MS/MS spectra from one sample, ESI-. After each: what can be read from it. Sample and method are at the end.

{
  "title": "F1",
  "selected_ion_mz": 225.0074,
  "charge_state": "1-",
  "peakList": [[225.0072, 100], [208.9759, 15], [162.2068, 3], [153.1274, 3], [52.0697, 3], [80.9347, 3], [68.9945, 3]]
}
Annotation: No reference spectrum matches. Candidate ion formulas, none certain: C9H6ClN2O3- 0.12. It comes off at 1262 s. Collision energy 30.

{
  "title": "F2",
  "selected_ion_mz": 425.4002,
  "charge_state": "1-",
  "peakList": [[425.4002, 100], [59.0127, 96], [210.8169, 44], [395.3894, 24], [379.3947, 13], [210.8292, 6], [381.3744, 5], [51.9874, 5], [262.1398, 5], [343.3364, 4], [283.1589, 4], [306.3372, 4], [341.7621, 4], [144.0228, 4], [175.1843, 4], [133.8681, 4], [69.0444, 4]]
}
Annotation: Composition C27H53O3-; not identified further. It comes off at 1250 s. Collision energy 30.

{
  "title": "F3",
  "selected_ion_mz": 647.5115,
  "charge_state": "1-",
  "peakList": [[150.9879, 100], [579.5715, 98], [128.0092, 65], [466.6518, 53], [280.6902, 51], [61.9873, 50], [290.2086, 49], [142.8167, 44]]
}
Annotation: Reads as inorganic or metal-containing ion. It comes off at 1251 s. Collision energy 30.

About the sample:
Instrument: Thermo Q Exactive HF-X Orbitrap
Run type: pooled QC
Method: reversed phase C30, polarity switching
This injection: material: Blood (plasma); sec fraction: QC Pool; sample source: Plasma VLDL Fraction; chromatography: Reversed phase; Thermo Accucore C30 (150 x 2.1 mm, 2.6 µm)
Dataset: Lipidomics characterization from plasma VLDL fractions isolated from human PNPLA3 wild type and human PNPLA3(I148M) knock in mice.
